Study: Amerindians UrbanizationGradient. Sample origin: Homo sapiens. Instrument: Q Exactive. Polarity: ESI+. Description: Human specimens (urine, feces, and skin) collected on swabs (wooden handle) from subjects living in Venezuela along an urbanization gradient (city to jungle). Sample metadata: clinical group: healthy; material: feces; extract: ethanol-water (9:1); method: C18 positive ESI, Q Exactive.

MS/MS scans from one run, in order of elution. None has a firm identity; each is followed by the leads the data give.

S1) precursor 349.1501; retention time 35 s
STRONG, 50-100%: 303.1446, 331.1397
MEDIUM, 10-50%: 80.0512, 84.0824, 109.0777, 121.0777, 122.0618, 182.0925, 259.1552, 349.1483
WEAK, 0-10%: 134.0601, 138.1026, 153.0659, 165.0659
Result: Best ion formula, uncertain: C16H21N4O5+.
Annotated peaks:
- m/z 349.1483 precursor
- m/z 331.1397 C16H19N4O4+ (loss of H2O)
- m/z 303.1446 C15H19N4O3+ (loss of CH2O2)
- m/z 259.1552 C14H19N4O+ (loss of C2H2O4)
- m/z 182.0925 C8H12N3O2+
- m/z 165.0659 C8H9N2O2+
- m/z 153.0659 C7H9N2O2+
- m/z 138.1026 C7H12N3+
- m/z 134.0601 C8H8NO+

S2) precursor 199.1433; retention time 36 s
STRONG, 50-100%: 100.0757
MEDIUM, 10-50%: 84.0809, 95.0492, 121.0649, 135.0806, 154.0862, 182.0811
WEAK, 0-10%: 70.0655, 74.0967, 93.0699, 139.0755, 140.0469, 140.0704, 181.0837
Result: Best ion formula, uncertain: C10H19N2O2+.
Annotated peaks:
- m/z 154.0862 C8H12NO2+ (loss of C2H7N)
- m/z 140.0704 C7H10NO2+ (loss of C3H9N)
- m/z 139.0755 C8H11O2+ (loss of C2H8N2)
- m/z 135.0806 C9H11O+ (loss of CH8N2O)
- m/z 121.0649 C8H9O+ (loss of C2H10N2O)
- m/z 100.0757 C5H10NO+ (loss of C5H9NO)
- m/z 95.0492 C6H7O+
- m/z 93.0699 C7H9+
- m/z 84.0809 C5H10N+
- m/z 74.0967 C4H12N+
- m/z 70.0655 C4H8N+

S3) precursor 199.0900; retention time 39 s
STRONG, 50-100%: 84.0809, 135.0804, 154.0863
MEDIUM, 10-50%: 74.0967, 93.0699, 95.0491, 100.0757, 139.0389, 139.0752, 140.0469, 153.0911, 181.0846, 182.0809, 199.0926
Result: Low-mass fragments fit 93.0699 C7H9+, 84.0809 C5H10N+, 74.0967 C4H12N+.

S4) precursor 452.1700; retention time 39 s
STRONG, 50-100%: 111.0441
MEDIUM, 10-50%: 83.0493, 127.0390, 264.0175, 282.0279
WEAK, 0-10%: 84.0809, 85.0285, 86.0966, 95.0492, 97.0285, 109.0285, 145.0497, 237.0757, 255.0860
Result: Tentative formulas, best first: C17H30N3O9S+ (97% of fragment height). Low-mass fragments fit 85.0285 C4H5O2+, 84.0809 C5H10N+.

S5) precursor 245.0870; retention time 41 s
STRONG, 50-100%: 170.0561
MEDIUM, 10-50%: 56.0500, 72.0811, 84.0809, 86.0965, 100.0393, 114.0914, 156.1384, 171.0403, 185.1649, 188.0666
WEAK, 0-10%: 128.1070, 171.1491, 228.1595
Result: Precursor loses C2H5NO2 to 170.0561. Low-mass fragments fit 100.0393 C4H6NO2+, 56.0500 C3H6N+.

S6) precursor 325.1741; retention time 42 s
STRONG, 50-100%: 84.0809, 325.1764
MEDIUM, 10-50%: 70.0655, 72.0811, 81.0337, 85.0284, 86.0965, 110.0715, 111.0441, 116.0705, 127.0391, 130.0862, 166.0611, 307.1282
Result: Best ion formula, uncertain: C16H25N2O5+. This scan alone may not settle the call.
Annotated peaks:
- m/z 325.1764 precursor
- m/z 130.0862 C6H12NO2+
- m/z 127.0391 C6H7O3+
- m/z 116.0705 C5H10NO2+
- m/z 111.0441 C6H7O2+
- m/z 86.0965 C5H12N+
- m/z 85.0284 C4H5O2+
- m/z 84.0809 C5H10N+
- m/z 81.0337 C5H5O+
- m/z 72.0811 C4H10N+
- m/z 70.0655 C4H8N+

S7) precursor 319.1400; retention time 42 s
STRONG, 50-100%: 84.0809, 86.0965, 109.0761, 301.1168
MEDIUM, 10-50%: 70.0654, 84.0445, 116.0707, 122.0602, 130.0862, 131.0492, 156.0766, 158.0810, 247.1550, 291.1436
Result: Low-mass fragments fit 116.0707 C5H10NO2+, 109.0761 C6H9N2+, 86.0965 C5H12N+, 84.0809 C5H10N+, 84.0445 C4H6NO+, 70.0654 C4H8N+.

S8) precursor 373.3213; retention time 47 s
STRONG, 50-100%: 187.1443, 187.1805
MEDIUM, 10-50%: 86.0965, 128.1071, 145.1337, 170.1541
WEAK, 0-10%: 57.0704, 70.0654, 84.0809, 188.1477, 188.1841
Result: Low-mass fragments fit 86.0965 C5H12N+, 84.0809 C5H10N+.
